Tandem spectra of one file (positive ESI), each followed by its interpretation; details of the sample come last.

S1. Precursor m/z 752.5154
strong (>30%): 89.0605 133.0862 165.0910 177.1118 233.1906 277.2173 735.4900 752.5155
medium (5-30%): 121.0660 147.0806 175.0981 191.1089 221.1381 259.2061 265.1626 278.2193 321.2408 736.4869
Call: Tentatively CC(C)(C)CC(C)(C)c1ccc(OCCOCCOCCOCCOCCOCCOCCOCCOCCOCCOCCOCCO)cc1 or a related isomer (C38H70O13, [M+NH4]+). Elutes at 569 s.
Assigned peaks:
89.0605 C4H9O2+
121.0660 C8H9O+
191.1089 C12H15O2+
259.2061 C18H27O+
277.2173 C18H29O2+
321.2408 C20H33O3+
735.4900 C38H71O13+ (loss of NH3)
736.4869 C37H70NO13+ (loss of CH4)
752.5155 C38H74NO13+ (precursor)
Chance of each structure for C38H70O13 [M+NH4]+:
0.30 CC(C)(C)CC(C)(C)c1ccc(OCCOCCOCCOCCOCCOCCOCCOCCOCCOCCOCCOCCO)cc1
0.12 CCCCCCCCc1ccc(OCCOCCOCCOCCOCCOCCOCCOCCOCCOCCOCCOCCO)cc1
0.58 other

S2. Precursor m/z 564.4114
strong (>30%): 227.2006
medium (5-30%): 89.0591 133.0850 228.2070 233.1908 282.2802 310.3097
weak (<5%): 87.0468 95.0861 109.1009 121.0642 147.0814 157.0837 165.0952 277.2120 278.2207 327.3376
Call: Tentative composition C29H58NO9+. Elutes at 568 s.
Assigned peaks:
89.0591 C4H9O2+
95.0861 C7H11+
121.0642 C8H9O+
227.2006 C14H27O2+
282.2802 C18H36NO+
310.3097 C20H40NO+
Chance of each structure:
0.07 CCCCCCCCCCCC(=O)OCCOCCOCCOCCOCCOCCNC(=O)OC(C)(C)C as [M+H]+
0.03 C#CCOCCOCCOCCOCCOCCOCCOCCOC(=O)CCCCCCCCCCC as [M+NH4]+
0.90 other

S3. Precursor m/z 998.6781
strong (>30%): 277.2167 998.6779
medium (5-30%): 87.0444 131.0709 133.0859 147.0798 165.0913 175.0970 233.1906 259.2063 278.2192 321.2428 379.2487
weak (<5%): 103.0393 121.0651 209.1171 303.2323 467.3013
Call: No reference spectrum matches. No confident formula. Low-mass fragments fit 103.0393 C4H7O3+, 87.0444 C4H7O2+. Elutes at 557 s.

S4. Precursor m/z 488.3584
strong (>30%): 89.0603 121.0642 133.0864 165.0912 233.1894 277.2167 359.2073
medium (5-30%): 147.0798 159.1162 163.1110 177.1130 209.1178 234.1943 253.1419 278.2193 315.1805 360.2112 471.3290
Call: Tentatively CC(C)(C)CC(C)(C)c1ccc(OCCOCCOCCOCCOCCOCCO)cc1 or a related isomer (C26H46O7, [M+NH4]+). Class: Benzene and substituted derivatives. Elutes at 570 s.
Assigned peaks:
121.0642 C8H9O+
159.1162 C12H15+
163.1110 C11H15O+
209.1178 C12H17O3+
253.1419 C14H21O4+
315.1805 C16H27O6+ (loss of C10H23NO)
359.2073 C18H31O7+ (loss of C8H19N)
471.3290 C26H47O7+ (loss of NH3)
Chance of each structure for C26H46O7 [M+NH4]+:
0.40 CC(C)(C)CC(C)(C)c1ccc(OCCOCCOCCOCCOCCOCCO)cc1
0.60 other

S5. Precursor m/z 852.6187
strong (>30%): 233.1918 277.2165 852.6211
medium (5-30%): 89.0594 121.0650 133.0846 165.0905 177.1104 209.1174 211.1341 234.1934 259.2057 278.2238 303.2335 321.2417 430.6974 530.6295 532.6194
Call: C48H86NO11+; most likely C48H82O11 as [M+NH4]+. No structure assigned. Elutes at 571 s.
Assigned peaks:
121.0650 C8H9O+
209.1174 C12H17O3+
211.1341 C12H19O3+
259.2057 C18H27O+
277.2165 C18H29O2+
303.2335 C20H31O2+
321.2417 C20H33O3+
852.6211 C48H86NO11+ (precursor)
Chance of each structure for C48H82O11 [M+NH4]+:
0.20 CCCCCCCCc1ccc(OCCOCCOCCOCCOCCOCCOCCOCCOCCOCCOc2ccc(CCCCCCCC)cc2)cc1
0.80 other

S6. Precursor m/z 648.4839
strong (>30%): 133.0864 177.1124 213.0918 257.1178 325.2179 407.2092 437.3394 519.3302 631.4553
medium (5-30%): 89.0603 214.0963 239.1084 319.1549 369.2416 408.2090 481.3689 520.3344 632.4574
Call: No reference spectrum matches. No confident formula. Losses from the precursor: NH3 to 631.4553. Low-mass fragments fit 89.0603 C4H9O2+. Possible markers: 89.0603 (polyethylene glycol unit). Elutes at 555 s.

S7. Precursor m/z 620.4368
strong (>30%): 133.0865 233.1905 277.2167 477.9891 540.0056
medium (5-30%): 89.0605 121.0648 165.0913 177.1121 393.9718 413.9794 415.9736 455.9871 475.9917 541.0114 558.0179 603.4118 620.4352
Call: Composition C32H62NO10+; not identified further. Some main peaks are unassigned, so the spectrum may be mixed. Elutes at 562 s.

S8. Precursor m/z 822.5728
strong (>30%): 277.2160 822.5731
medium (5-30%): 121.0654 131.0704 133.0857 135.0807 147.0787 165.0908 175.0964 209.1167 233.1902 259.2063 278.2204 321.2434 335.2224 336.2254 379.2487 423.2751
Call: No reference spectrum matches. No confident formula. Elutes at 566 s.

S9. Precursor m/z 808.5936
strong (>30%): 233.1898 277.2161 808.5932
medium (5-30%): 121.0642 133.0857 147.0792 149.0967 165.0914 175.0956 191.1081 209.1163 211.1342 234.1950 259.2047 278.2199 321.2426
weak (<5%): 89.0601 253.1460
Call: Tentatively CCCCCCCCc1ccc(OCCOCCOCCOCCOCCOCCOCCOCCOCCOc2ccc(CCCCCCCC)cc2)cc1 or a related isomer (C46H78O10, [M+NH4]+). Elutes at 572 s.
Assigned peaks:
121.0642 C8H9O+
149.0967 C10H13O+
191.1081 C12H15O2+
209.1163 C12H17O3+
211.1342 C12H19O3+
253.1460 C14H21O4+
259.2047 C18H27O+
277.2161 C18H29O2+
321.2426 C20H33O3+
808.5932 C46H82NO10+ (precursor)
Chance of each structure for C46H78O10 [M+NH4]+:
0.26 CCCCCCCCc1ccc(OCCOCCOCCOCCOCCOCCOCCOCCOCCOc2ccc(CCCCCCCC)cc2)cc1
0.74 other

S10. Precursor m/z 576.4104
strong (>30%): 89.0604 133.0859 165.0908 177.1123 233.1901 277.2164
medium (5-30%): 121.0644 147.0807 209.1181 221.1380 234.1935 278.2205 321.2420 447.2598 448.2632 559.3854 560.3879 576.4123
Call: [M+NH4]+ of C30H54O9; best candidate, uncertain: Anapoe-X-114, CC(C)(C)CC(C)(C)c1ccc(OCCOCCOCCOCCOCCOCCOCCOCCO)cc1. Class: Benzene and substituted derivatives. Elutes at 564 s.
Assigned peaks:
89.0604 C4H9O2+
121.0644 C8H9O+
209.1181 C12H17O3+
277.2164 C18H29O2+
447.2598 C22H39O9+ (loss of C8H19N)
559.3854 C30H55O9+ (loss of NH3)
576.4123 C30H58NO9+ (precursor)
Chance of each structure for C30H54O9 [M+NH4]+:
0.59 Anapoe-X-114, CC(C)(C)CC(C)(C)c1ccc(OCCOCCOCCOCCOCCOCCOCCOCCO)cc1
0.41 other

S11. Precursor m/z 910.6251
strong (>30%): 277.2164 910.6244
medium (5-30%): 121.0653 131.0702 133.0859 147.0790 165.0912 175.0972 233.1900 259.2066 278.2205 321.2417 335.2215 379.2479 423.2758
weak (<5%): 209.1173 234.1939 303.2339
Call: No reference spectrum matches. No confident formula. Elutes at 561 s.

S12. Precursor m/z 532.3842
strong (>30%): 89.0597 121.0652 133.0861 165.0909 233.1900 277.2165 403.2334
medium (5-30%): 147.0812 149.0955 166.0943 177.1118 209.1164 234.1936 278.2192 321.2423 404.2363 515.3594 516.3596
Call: Likely CC(C)(C)CC(C)(C)c1ccc(OCCOCCOCCOCCOCCOCCOCCO)cc1 (C28H50O8, [M+NH4]+). Class: Benzene and substituted derivatives. Elutes at 565 s.
Assigned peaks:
121.0652 C8H9O+
149.0955 C10H13O+
209.1164 C12H17O3+
277.2165 C18H29O2+ (piece *CCOCCOc1ccc(C(C)(C)CC(C)(C)C)cc1)
403.2334 C20H35O8+ (piece *c1ccc(OCCOCCOCCOCCOCCOCCOCCO)cc1)
515.3594 C28H51O8+ (loss of NH3)
Chance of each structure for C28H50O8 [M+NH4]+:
0.76 CC(C)(C)CC(C)(C)c1ccc(OCCOCCOCCOCCOCCOCCOCCO)cc1
0.24 other

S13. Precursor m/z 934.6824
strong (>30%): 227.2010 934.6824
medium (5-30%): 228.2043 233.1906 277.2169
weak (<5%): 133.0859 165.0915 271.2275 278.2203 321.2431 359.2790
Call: Tentatively CCCCCCCCCCCC(=O)OCCOCCOCCOCCOCCOCCOCCOCCOCCOCCOCCOCCOc1ccc(CCCCCCCC)cc1 or a related isomer (C50H92O14, [M+NH4]+). Class: Benzene and substituted derivatives. Elutes at 575 s.
Assigned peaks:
227.2010 C14H27O2+
277.2169 C18H29O2+
934.6824 C50H96NO14+ (precursor)
Chance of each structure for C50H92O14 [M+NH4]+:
0.53 CCCCCCCCCCCC(=O)OCCOCCOCCOCCOCCOCCOCCOCCOCCOCCOCCOCCOc1ccc(CCCCCCCC)cc1
0.04 CCCCCCCCCCCC(=O)OCCOCCOCCOCCOCCOCCOCCOCCOCCOCCOCCOCCOc1ccc(C(C)(C)CC(C)(C)C)cc1 (in silico)
0.43 other

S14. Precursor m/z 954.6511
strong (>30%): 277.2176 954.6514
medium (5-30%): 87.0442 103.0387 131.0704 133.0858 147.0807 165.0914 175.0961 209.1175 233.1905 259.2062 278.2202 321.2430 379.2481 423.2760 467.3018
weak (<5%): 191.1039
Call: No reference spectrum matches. No confident formula. Low-mass fragments fit 103.0387 C4H7O3+, 87.0442 C4H7O2+. Elutes at 560 s.

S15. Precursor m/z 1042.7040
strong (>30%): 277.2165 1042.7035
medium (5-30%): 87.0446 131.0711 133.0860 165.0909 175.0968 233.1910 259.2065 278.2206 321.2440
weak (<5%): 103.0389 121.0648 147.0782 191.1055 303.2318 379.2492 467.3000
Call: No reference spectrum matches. No confident formula. Low-mass fragments fit 103.0389 C4H7O3+, 87.0446 C4H7O2+. Elutes at 555 s.

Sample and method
Acquired on: maXis
Sample: run type: blank; method: C18 RP-UHPLC, Bruker maXis Impact
Title: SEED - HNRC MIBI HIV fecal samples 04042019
Keywords: CMI, SEED, HIV, fecal, Human
Repository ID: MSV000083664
